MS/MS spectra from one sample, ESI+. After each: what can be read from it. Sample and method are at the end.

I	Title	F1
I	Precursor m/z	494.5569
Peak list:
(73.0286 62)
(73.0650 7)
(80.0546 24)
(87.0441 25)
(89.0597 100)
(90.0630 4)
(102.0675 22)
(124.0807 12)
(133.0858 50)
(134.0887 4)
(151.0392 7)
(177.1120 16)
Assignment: Low-mass fragments fit 89.0597 C4H9O2+, 87.0441 C4H7O2+, 73.0650 C4H9O+, 73.0286 C3H5O2+. Commonly read as 89.0597 (polyethylene glycol unit), though other structures fit. Observed at 187 s.

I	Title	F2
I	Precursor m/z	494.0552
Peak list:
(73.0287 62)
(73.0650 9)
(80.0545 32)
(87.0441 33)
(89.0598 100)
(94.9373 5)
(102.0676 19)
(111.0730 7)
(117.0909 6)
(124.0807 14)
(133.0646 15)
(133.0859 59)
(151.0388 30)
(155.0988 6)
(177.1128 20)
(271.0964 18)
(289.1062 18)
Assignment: Low-mass fragments fit 117.0909 C6H13O2+, 89.0598 C4H9O2+, 87.0441 C4H7O2+, 73.0650 C4H9O+, 73.0287 C3H5O2+. Commonly read as 89.0598 (polyethylene glycol unit), though other structures fit. Observed at 188 s.

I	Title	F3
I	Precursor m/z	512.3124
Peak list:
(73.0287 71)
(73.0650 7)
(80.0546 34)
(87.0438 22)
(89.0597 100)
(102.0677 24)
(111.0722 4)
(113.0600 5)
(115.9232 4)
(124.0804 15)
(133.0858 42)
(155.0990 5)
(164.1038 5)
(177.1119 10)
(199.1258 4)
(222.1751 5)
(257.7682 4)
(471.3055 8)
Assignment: Low-mass fragments fit 89.0597 C4H9O2+, 87.0438 C4H7O2+, 73.0650 C4H9O+, 73.0287 C3H5O2+. Commonly read as 89.0597 (polyethylene glycol unit), though other structures fit. Observed at 190 s.

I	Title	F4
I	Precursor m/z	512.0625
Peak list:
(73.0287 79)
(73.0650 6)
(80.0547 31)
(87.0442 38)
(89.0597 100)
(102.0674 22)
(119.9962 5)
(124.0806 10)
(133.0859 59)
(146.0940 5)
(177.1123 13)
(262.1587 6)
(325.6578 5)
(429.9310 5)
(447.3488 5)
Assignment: Low-mass fragments fit 89.0597 C4H9O2+, 87.0442 C4H7O2+, 73.0650 C4H9O+, 73.0287 C3H5O2+. Commonly read as 89.0597 (polyethylene glycol unit), though other structures fit. Observed at 191 s.

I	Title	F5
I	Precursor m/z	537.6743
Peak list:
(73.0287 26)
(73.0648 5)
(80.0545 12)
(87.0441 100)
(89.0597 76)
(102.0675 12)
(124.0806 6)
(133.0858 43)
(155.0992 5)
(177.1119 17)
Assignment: Low-mass fragments fit 89.0597 C4H9O2+, 87.0441 C4H7O2+, 73.0287 C3H5O2+. Commonly read as 89.0597 (polyethylene glycol unit), though other structures fit. Observed at 192 s.

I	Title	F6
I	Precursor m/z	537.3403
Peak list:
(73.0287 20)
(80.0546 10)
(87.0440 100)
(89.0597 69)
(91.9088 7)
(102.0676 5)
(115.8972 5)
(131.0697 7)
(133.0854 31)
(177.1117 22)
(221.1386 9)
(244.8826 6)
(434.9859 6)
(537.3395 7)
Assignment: Formula candidates: C28H50NaO8+ 0.56. The first would be C28H50O8 as [M+Na]+. Assuming C28H50NaO8+: fragments: 131.0697 C6H11O3+, 87.0440 C4H7O2+, 73.0287 C3H5O2+. Observed at 194 s.

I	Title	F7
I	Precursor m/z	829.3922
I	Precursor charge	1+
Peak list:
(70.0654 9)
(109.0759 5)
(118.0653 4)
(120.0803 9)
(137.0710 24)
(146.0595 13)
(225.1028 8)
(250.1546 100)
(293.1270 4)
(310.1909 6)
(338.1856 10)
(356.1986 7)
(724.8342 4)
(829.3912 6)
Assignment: Low-mass fragments fit 137.0710 C7H9N2O+, 120.0803 C8H10N+, 70.0654 C4H8N+. Observed at 194 s.

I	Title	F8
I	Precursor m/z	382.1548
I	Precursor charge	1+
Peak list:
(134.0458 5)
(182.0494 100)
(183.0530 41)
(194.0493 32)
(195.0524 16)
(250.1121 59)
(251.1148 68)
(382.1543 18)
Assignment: Likely CSc1nc(NCC=C(C)C)c2ncn(C3OC(CO)C(O)C3O)c2n1 (C16H23N5O4S, [M+H]+). Likely class: Purine nucleosides. Confidence 0.73. Observed at 197 s.
Possible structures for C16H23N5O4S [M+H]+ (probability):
  CSc1nc(NCC=C(C)C)c2ncn(C3OC(CO)C(O)C3O)c2n1 (0.73)
  something else (0.27)
Peaks:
  382.1543 precursor
  251.1148 C13H17NO4+•
  250.1121 C11H16N5S+
  194.0493 C7H8N5S+
  182.0494 C6H8N5S+
  134.0458 C5H4N5+

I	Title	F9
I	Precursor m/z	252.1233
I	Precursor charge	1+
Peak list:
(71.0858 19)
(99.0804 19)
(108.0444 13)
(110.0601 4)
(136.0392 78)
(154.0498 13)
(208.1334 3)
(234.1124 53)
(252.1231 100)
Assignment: Likely formula C13H17NO4 ([M+H]+, ion C13H18NO4+). Likely class: Benzene and substituted derivatives. Confidence 0.99. Observed at 198 s.
Possible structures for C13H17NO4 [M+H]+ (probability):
  2-hydroxy-5-(3-methylpentanoylamino)benzoic acid, CCC(C)CC(=O)Nc1ccc(O)c(C(=O)O)c1 (0.18)
  5-(hexanoylamino)-2-hydroxybenzoic acid, CCCCCC(=O)Nc1ccc(O)c(C(=O)O)c1 (0.14)
  something else (0.68)
Peaks:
  252.1231 precursor
  234.1124 C13H16NO3+ (loss of H2O)
  208.1334 C12H18NO2+ (loss of CO2)
  154.0498 C7H8NO3+ (loss of C6H10O)
  136.0392 C7H6NO2+
  110.0601 C6H8NO+
  108.0444 C6H6NO+
  99.0804 C6H11O+
  71.0858 C5H11+

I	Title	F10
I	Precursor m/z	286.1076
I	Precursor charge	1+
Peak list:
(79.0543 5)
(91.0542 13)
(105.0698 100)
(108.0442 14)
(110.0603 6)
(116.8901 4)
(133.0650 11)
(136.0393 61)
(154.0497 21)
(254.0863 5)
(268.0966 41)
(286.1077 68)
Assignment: Tentatively 2-hydroxy-5-(3-phenylpropanoylamino)benzoic acid, O=C(CCc1ccccc1)Nc1ccc(O)c(C(=O)O)c1 (C16H15NO4, [M+H]+). Likely class: Benzene and substituted derivatives. Confidence 0.68. Observed at 199 s.
Possible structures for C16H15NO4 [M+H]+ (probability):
  2-hydroxy-5-(3-phenylpropanoylamino)benzoic acid, O=C(CCc1ccccc1)Nc1ccc(O)c(C(=O)O)c1 (0.68)
  something else (0.32)
Peaks:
  286.1077 precursor
  268.0966 C16H14NO3+ (loss of H2O)
  154.0497 C7H8NO3+
  136.0393 C7H6NO2+
  133.0650 C9H9O+
  110.0603 C6H8NO+
  108.0442 C6H6NO+
  105.0698 C8H9+
  91.0542 C7H7+
  79.0543 C6H7+

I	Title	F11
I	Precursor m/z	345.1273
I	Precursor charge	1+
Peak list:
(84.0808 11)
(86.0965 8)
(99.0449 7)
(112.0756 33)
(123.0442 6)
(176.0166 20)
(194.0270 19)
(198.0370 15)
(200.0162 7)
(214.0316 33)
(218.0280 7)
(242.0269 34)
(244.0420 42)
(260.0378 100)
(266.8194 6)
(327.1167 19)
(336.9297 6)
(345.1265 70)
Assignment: Formula candidates: C12H22N2NaO8+ 0.73; C18H21N2O3S+ 0.27. The first would be C12H22N2O8 as [M+Na]+. Assuming C12H22N2NaO8+: assigned ions: 327.1167 C12H20N2NaO7+, 260.0378 C7H11NNaO8+, 244.0420 C7H11NNaO7+, 242.0269 C7H9NNaO7+, 218.0280 C5H9NNaO7+, 214.0316 C6H9NNaO6+, 200.0162 C5H7NNaO6+, 198.0370 C6H9NNaO5+, 194.0270 C3H9NNaO7+, 176.0166 C3H7NNaO6+, 123.0442 C7H7O2+, 112.0756 C6H10NO+, 99.0449 C5H7O2+, 86.0965 C5H12N+, 84.0808 C5H10N+. Mass differences fit H2O to 327.1167. Observed at 199 s.

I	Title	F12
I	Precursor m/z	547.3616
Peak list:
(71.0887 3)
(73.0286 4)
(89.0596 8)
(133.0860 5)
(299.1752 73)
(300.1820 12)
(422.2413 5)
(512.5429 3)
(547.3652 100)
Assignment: Low-mass fragments fit 89.0596 C4H9O2+. Observed at 200 s.

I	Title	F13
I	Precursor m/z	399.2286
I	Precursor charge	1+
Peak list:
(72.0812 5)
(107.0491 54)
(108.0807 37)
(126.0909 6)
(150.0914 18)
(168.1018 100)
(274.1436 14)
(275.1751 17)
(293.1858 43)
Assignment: Likely formula C23H30N2O4 ([M+H]+, ion C23H31N2O4+). Confidence 0.84. Observed at 200 s.
Peaks:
  293.1858 C16H25N2O3+
  275.1751 C16H23N2O2+
  274.1436 C16H20NO3+
  168.1018 C9H14NO2+
  150.0914 C9H12NO+
  126.0909 C7H12NO+
  108.0807 C7H10N+
  107.0491 C7H7O+
  72.0812 C4H10N+

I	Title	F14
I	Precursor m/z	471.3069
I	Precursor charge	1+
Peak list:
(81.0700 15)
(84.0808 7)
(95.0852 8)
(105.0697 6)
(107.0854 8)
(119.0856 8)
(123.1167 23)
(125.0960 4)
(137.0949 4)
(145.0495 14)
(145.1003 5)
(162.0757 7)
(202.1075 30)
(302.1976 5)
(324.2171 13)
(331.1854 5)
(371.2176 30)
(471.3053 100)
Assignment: Best ion formula, uncertain: C24H43N2O7+. Confidence 0.78. Observed at 200 s.
Peaks:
  471.3053 precursor
  371.2176 C18H31N2O6+
  331.1854 C15H27N2O6+
  324.2171 C18H30NO4+
  202.1075 C9H16NO4+
  162.0757 C6H12NO4+
  145.1003 C11H13+
  145.0495 C6H9O4+
  125.0960 C8H13O+
  119.0856 C9H11+
  107.0854 C8H11+
  105.0697 C8H9+
  95.0852 C7H11+
  84.0808 C5H10N+
  81.0700 C6H9+

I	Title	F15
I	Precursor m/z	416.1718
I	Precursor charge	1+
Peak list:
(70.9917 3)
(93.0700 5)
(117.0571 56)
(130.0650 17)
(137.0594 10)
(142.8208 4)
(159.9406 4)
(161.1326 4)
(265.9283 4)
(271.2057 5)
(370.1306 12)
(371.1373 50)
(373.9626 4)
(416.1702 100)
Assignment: Mass differences fit C2H6O to 370.1306. Low-mass fragments fit 161.1326 C12H17+, 130.0650 C9H8N+, 93.0700 C7H9+. Commonly read as 130.0650 (indole methylene), though other structures fit. Observed at 201 s.

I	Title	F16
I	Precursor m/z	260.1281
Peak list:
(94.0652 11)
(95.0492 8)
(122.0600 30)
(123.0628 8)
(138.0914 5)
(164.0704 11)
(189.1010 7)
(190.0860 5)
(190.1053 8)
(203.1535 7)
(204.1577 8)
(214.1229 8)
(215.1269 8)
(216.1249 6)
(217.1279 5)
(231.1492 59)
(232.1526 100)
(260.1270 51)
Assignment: Ion formula C15H18NO3+; adduct and structure open. This ion alone may not settle the call. Observed at 203 s.

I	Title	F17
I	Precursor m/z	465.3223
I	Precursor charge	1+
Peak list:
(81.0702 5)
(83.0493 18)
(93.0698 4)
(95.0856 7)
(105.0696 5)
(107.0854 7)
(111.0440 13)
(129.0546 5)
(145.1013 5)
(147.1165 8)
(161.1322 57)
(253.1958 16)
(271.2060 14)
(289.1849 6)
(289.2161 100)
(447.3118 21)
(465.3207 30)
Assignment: Formula candidates: C27H45O6+ 0.73; C28H41N4O2+ 0.27. Assuming C27H45O6+: main product ions: 447.3118 C27H43O5+, 289.2161 C19H29O2+, 271.2060 C19H27O+, 253.1958 C19H25+, 161.1322 C12H17+, 147.1165 C11H15+, 145.1013 C11H13+, 129.0546 C6H9O3+, 111.0440 C6H7O2+, 107.0854 C8H11+, 105.0696 C8H9+, 95.0856 C7H11+, 93.0698 C7H9+, 83.0493 C5H7O+, 81.0702 C6H9+. Mass differences fit H2O to 447.3118. Observed at 205 s.

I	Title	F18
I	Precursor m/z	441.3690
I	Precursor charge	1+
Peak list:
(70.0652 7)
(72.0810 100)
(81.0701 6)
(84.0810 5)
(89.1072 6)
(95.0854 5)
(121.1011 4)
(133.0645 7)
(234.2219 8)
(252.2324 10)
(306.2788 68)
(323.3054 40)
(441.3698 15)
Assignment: Likely formula C25H48N2O4 ([M+H]+, ion C25H49N2O4+). Confidence 0.83. Observed at 206 s.
Peaks:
  441.3698 precursor
  323.3054 C20H39N2O+
  306.2788 C20H36NO+
  252.2324 C16H30NO+
  234.2219 C16H28N+
  133.0645 C9H9O+
  95.0854 C7H11+
  89.1072 C4H13N2+
  84.0810 C5H10N+
  81.0701 C6H9+
  72.0810 C4H10N+
  70.0652 C4H8N+

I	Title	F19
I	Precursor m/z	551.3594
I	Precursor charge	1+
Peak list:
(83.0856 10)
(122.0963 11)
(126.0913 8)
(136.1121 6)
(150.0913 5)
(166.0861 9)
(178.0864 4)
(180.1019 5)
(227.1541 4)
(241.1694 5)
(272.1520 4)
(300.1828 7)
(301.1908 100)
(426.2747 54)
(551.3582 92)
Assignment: Best ion formula, uncertain: C32H47N4O4+. Confidence 0.50. Observed at 207 s.
Peaks:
  551.3582 precursor
  426.2747 C25H36N3O3+
  301.1908 C18H25N2O2+
  241.1694 C16H21N2+
  227.1541 C15H19N2+
  180.1019 C10H14NO2+
  178.0864 C10H12NO2+
  166.0861 C9H12NO2+
  150.0913 C9H12NO+
  136.1121 C9H14N+
  126.0913 C7H12NO+
  122.0963 C8H12N+
  83.0856 C6H11+

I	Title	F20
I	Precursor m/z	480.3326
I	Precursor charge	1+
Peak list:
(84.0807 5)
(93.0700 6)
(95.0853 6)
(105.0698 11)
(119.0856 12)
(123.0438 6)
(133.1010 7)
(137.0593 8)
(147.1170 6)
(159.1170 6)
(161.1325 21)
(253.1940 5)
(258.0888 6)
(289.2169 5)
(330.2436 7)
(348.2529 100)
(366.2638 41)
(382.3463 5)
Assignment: Best ion formula, uncertain: C27H46NO6+. Confidence 0.56. Observed at 208 s.
Peaks:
  366.2638 C21H36NO4+
  348.2529 C21H34NO3+
  330.2436 C21H32NO2+
  289.2169 C19H29O2+
  253.1940 C19H25+
  161.1325 C12H17+
  159.1170 C12H15+
  147.1170 C11H15+
  137.0593 C8H9O2+
  123.0438 C7H7O2+
  119.0856 C9H11+
  105.0698 C8H9+
  95.0853 C7H11+
  93.0700 C7H9+
  84.0807 C5H10N+

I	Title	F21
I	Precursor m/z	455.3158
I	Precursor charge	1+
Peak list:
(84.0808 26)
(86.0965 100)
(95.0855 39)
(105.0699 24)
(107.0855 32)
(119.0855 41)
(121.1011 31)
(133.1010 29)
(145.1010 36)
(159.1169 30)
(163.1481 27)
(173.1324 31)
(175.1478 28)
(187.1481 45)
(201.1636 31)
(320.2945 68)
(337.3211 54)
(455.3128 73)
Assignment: Low-mass fragments fit 173.1324 C13H17+, 163.1481 C12H19+, 159.1169 C12H15+, 145.1010 C11H13+, 119.0855 C9H11+, 107.0855 C8H11+, 105.0699 C8H9+, 95.0855 C7H11+, 86.0965 C5H12N+, 84.0808 C5H10N+. Commonly read as 86.0965 (leucine or isoleucine immonium), 84.0808 (lysine or pipecolate immonium), though other structures fit. Observed at 211 s.

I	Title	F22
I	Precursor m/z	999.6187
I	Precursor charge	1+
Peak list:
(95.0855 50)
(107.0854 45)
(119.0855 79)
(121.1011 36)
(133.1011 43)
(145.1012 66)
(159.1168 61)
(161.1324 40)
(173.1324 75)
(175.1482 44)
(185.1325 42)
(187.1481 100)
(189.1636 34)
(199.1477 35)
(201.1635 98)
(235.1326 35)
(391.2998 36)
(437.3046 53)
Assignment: Low-mass fragments fit 173.1324 C13H17+, 161.1324 C12H17+, 159.1168 C12H15+, 145.1012 C11H13+, 119.0855 C9H11+, 107.0854 C8H11+, 95.0855 C7H11+. Observed at 211 s.

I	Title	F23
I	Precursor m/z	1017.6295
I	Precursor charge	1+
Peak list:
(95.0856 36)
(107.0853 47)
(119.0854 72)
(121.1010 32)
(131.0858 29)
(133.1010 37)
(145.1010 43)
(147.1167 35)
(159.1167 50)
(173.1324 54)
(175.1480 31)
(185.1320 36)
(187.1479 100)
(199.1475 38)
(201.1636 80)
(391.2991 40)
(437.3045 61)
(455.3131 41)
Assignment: Low-mass fragments fit 173.1324 C13H17+, 159.1167 C12H15+, 147.1167 C11H15+, 145.1010 C11H13+, 131.0858 C10H11+, 119.0854 C9H11+, 107.0853 C8H11+, 95.0856 C7H11+. Observed at 211 s.

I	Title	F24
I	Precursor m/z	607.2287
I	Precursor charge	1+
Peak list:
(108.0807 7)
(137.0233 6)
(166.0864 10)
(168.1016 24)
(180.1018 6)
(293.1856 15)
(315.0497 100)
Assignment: Formula candidates: C32H35N2O10+ 0.34. Low-mass fragments fit 166.0864 C9H12NO2+, 108.0807 C7H10N+. Observed at 212 s.

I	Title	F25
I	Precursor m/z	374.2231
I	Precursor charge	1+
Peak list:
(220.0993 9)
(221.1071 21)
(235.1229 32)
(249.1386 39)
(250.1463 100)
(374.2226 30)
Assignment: Formula candidates: C24H28N3O+ 0.88. The first would be C24H27N3O as [M+H]+. Assuming C24H28N3O+: assigned ions: 249.1386 C17H17N2+, 235.1229 C16H15N2+, 221.1071 C15H13N2+. Observed at 214 s.

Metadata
Listed for the study as a whole: Homo sapiens, Solanum lycopersicum
Instrument: Q Exactive
Method: C18 chromatography, positive mode, Q Exactive
Extract: 70/30 methanol/water, SPE
Material: human fecal extract
Group: mixture percent fecal 1_fecal 2_tomato_serum: 100_0_0_0
Dataset: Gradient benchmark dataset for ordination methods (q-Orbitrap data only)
